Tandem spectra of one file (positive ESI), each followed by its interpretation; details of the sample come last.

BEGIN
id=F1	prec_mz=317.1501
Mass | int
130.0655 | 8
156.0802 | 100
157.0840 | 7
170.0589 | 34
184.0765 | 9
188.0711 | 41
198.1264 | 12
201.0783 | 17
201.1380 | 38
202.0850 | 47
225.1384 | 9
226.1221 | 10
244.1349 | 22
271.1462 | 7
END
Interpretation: Tentative composition C17H21N2O4+. Confidence 0.54. Retention time: 249 s.
Annotated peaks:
226.1221: C15H16NO+
225.1384: C15H17N2+
202.0850: C12H12NO2+
201.1380: C13H17N2+
201.0783: C12H11NO2+•
198.1264: C14H16N+
188.0711: C11H10NO2+
170.0589: C11H8NO+
156.0802: C11H10N+
130.0655: C9H8N+

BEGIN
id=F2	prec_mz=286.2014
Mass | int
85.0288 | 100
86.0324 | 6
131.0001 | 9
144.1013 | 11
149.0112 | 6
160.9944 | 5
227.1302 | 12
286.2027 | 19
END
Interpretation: Tentative composition C15H28NO4+. The call may need more than this one scan. Confidence 0.83. Retention time: 254 s.
Annotated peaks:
286.2027: C15H28NO4+ precursor
144.1013: C7H14NO2+
85.0288: C4H5O2+

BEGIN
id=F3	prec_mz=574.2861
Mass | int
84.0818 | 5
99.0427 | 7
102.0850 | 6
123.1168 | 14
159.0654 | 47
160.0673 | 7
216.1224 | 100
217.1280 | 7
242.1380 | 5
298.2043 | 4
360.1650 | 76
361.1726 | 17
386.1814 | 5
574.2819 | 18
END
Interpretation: Tentative composition C27H44NO12+. Confidence 0.78. Retention time: 271 s.
Annotated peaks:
574.2819: C27H44NO12+ precursor
386.1814: C18H28NO8+
361.1726: C16H27NO8+•
360.1650: C16H26NO8+
242.1380: C12H20NO4+
216.1224: C10H18NO4+
159.0654: C7H11O4+
123.1168: C9H15+

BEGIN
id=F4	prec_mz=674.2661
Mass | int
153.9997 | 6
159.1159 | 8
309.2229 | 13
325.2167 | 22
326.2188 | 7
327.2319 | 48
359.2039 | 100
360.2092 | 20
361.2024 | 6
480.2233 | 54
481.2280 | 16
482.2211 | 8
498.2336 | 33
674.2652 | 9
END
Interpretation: Neutral losses: C6H8O6 to 498.2336. Low-mass fragments fit 159.1159 C12H15+. Retention time: 275 s.

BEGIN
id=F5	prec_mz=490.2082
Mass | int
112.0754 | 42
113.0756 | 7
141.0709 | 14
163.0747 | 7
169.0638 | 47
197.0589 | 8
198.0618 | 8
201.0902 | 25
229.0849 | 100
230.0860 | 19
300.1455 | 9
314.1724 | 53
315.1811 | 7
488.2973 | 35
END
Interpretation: C25H32NO9+; most likely C25H31NO9 as [M+H]+. No structure assigned. Confidence 0.86. Retention time: 296 s.
Annotated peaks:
314.1724: C16H26O6+•
229.0849: C14H13O3+
201.0902: C13H13O2+
197.0589: C13H9O2+
169.0638: C12H9O+
163.0747: C10H11O2+
112.0754: C6H10NO+
Possible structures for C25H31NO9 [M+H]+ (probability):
COc1cc(C=CC=CC=CC(=O)N2CCCCC2)ccc1OC1OC(C(=O)O)C(O)C(O)C1O (in silico) (15%)
other (85%)

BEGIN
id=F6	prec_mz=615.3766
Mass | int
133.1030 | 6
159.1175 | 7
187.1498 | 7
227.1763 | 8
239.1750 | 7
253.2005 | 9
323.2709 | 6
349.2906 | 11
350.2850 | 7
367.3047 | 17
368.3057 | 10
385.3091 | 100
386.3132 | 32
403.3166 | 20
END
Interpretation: C32H55O11+; most likely C32H54O11 as [M+H]+. No structure assigned. Class: Steroids and steroid derivatives. This scan alone may not settle the call. Confidence 0.87. Retention time: 316 s.
Annotated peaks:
385.3091: C26H41O2+
368.3057: C26H40O+•
323.2709: C24H35+

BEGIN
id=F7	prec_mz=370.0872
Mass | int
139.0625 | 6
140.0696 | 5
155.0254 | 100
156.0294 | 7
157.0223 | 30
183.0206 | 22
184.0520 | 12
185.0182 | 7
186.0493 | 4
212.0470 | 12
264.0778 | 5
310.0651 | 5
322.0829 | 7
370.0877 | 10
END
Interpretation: C17H21ClNO4S+; most likely C17H20ClNO4S as [M+H]+. No structure assigned. Confidence 0.77. Retention time: 329 s.
Annotated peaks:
370.0877: C17H21ClNO4S+ precursor
322.0829: C16H17ClNO4+
310.0651: C15H17ClNO2S+
264.0778: C14H15ClNO2+
212.0470: C10H11ClNO2+
185.0182: C9H10ClS+
184.0520: C9H11ClNO+
183.0206: C9H8ClO2+
155.0254: C8H8ClO+
140.0696: C7H10NO2+
Possible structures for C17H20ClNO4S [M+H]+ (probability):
COC(=O)C(c1ccccc1Cl)N1CCC(SC)C(=CC(=O)O)C1 (in silico) (17%)
other (83%)

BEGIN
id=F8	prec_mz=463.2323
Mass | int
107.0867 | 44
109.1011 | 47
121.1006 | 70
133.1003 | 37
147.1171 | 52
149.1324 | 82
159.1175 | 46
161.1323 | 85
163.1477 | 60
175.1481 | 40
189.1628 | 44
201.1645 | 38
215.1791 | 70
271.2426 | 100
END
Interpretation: Tentative composition C25H35O8+. Confidence 0.80. Retention time: 362 s.
Annotated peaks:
271.2426: C20H31+
215.1791: C16H23+
189.1628: C14H21+
175.1481: C13H19+
163.1477: C12H19+
161.1323: C12H17+
149.1324: C11H17+
147.1171: C11H15+
133.1003: C10H13+
121.1006: C9H13+
109.1011: C8H13+

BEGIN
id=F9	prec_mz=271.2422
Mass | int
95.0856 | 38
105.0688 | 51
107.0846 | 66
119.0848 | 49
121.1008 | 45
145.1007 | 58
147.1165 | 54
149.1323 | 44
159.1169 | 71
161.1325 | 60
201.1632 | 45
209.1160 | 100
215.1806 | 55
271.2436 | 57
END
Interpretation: Low-mass fragments fit 161.1325 C12H17+, 159.1169 C12H15+, 149.1323 C11H17+, 147.1165 C11H15+, 145.1007 C11H13+, 121.1008 C9H13+, 119.0848 C9H11+, 107.0846 C8H11+, 105.0688 C8H9+, 95.0856 C7H11+. Retention time: 363 s.

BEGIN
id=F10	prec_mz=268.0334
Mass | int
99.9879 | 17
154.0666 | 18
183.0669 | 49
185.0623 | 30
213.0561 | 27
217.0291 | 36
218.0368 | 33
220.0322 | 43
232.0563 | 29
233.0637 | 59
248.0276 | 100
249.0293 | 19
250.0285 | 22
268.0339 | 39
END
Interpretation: Tentative composition C13H9ClF2NO+. Confidence 0.90. Retention time: 371 s.
Annotated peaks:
268.0339: C13H9ClF2NO+ precursor
248.0276: C13H8ClFNO+
233.0637: C13H9F2NO+•
232.0563: C13H8F2NO+
218.0368: C12H9ClNO+
217.0291: C12H8ClNO+•
185.0623: C12H8FN+•
183.0669: C12H9NO+•

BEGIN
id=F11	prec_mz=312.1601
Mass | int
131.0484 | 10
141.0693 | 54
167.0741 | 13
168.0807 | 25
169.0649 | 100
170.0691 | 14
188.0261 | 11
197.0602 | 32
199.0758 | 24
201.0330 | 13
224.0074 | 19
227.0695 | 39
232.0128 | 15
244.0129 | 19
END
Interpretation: Low-mass fragments fit 141.0693 C11H9+. Retention time: 394 s.

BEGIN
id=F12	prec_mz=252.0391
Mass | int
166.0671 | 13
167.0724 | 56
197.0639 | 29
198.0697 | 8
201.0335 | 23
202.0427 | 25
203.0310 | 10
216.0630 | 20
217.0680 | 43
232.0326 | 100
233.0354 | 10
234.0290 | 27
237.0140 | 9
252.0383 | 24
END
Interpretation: Neutral losses: H2O to 234.0290, HF to 232.0326, HCl to 216.0630. Retention time: 395 s.

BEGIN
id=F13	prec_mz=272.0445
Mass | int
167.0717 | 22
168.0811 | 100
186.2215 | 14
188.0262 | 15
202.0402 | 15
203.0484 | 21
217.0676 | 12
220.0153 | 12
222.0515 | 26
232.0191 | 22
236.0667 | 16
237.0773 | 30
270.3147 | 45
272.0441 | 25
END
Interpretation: Tentative composition C13H10ClF3N+. Retention time: 396 s.

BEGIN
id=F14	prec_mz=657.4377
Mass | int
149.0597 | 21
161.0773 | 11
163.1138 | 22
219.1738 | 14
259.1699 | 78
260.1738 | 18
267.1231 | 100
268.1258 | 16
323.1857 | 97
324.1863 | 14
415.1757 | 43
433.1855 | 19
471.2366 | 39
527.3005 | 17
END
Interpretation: [M+H]+ of C39H60O8; best candidate, uncertain: CC(C)(C)c1cc(CCC(=O)OCC(CO)(CO)COC(=O)CCc2cc(C(C)(C)C)c(O)c(C(C)(C)C)c2)cc(C(C)(C)C)c1O. Class: Benzene and substituted derivatives. Confidence 0.62. Retention time: 518 s.
Annotated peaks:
527.3005: C31H43O7+
471.2366: C27H35O7+
433.1855: C23H29O8+
415.1757: C23H27O7+
323.1857: C18H27O5+
267.1231: C14H19O5+
219.1738: C15H23O+
149.0597: C9H9O2+
Possible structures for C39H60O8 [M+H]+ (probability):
CC(C)(C)c1cc(CCC(=O)OCC(CO)(CO)COC(=O)CCc2cc(C(C)(C)C)c(O)c(C(C)(C)C)c2)cc(C(C)(C)C)c1O (62%)
CC(C)(C)c1cc(CCC(=O)OCC(C)(COC(=O)CCc2cc(C(C)(C)C)c(O)c(C(C)(C)C)c2)C(O)O)cc(C(C)(C)C)c1O (7%)
other (31%)

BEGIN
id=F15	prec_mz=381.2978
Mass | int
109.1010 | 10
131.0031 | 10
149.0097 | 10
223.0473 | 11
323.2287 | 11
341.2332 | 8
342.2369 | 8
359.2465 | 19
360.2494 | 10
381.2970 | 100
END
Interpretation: The ion is C21H42NaO4+. This ion alone may not settle the call. Retention time: 545 s.

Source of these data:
Source: Homo sapiens
Acquired on: maXis
Sample: clinical group: AIDS; method: C18 reverse phase, positive ESI, Bruker maXis Impact HD; material: blood plasma; rerun: yes; extract: ethanol-water (9:1)
Title: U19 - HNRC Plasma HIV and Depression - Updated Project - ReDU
Keywords: HNRC, Plasma, HIV, Depression
Accession: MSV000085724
